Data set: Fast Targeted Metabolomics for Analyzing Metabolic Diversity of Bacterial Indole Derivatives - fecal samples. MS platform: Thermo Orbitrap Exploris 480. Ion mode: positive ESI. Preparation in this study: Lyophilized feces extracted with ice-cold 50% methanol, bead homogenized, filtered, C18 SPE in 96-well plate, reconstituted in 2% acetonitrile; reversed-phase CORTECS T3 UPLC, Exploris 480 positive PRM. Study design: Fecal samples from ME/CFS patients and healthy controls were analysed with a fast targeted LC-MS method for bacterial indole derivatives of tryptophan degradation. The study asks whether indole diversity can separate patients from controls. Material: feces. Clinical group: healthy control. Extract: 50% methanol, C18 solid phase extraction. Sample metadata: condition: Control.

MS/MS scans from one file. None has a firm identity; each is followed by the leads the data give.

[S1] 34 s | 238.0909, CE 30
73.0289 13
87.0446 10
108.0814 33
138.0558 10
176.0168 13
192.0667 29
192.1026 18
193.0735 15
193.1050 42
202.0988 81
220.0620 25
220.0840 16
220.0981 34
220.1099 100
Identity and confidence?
By mass alone: 138.0558 C7H8NO2+, 108.0814 C7H10N+, 87.0446 C4H7O2+, 73.0289 C3H5O2+.

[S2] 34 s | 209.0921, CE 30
70.0656 19 C4H8N+
101.0603 13 C5H9O2+
109.0767 28 C6H9N2+
110.0720 23
123.0640 13
123.0925 16 C7H11N2+
125.0434 10
150.0798 9 C8H10N2O+•
163.0876 18 C9H11N2O+
163.0959 9
164.1193 18
181.0982 13 C9H13N2O2+
191.0826 24 C10H11N2O2+
209.0934 100 C10H13N2O3+ (precursor)
Best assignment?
Likely formula C10H12N2O3 ([M+H]+, ion C10H13N2O3+). Confidence 0.85.

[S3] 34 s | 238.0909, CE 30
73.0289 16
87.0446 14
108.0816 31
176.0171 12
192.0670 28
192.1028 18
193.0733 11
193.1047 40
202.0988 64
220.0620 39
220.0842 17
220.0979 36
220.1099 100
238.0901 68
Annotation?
By mass alone: 108.0816 C7H10N+, 87.0446 C4H7O2+, 73.0289 C3H5O2+.

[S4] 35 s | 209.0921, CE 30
70.0656 15 C4H8N+
87.0446 10 C4H7O2+
101.0603 12 C5H9O2+
109.0766 27 C6H9N2+
110.0719 21
122.0608 8 C7H8NO+
123.0639 16
123.0924 18 C7H11N2+
163.0871 14 C9H11N2O+
163.0955 8
164.1193 15
181.0978 13 C9H13N2O2+
191.0823 26 C10H11N2O2+
209.0928 100 C10H13N2O3+ (precursor)
Annotation?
Likely formula C10H12N2O3 ([M+H]+, ion C10H13N2O3+). Confidence 0.84.

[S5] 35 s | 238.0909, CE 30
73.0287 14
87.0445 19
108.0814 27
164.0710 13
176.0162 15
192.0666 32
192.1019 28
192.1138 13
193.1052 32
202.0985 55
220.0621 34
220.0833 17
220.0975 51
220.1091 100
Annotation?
By mass alone: 108.0814 C7H10N+, 87.0445 C4H7O2+, 73.0287 C3H5O2+.

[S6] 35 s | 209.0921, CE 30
70.0656 19 C4H8N+
87.0446 18 C4H7O2+
101.0603 16 C5H9O2+
109.0767 29 C6H9N2+
110.0720 22
122.0607 9 C7H8NO+
123.0642 17
123.0924 26 C7H11N2+
163.0875 16 C9H11N2O+
163.0958 12
164.1193 19
181.0983 13 C9H13N2O2+
191.0824 32 C10H11N2O2+
209.0928 100 C10H13N2O3+ (precursor)
What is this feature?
Likely formula C10H12N2O3 ([M+H]+, ion C10H13N2O3+). Confidence 0.85.

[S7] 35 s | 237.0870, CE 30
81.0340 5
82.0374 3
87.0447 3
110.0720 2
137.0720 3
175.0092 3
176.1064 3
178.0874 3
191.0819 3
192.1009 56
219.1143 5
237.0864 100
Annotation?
By mass alone: 137.0720 C7H9N2O+, 81.0340 C5H5O+.

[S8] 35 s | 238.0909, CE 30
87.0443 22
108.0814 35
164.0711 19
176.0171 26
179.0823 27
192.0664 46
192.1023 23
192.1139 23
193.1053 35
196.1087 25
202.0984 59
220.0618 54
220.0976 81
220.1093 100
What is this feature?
By mass alone: 108.0814 C7H10N+, 87.0443 C4H7O2+.
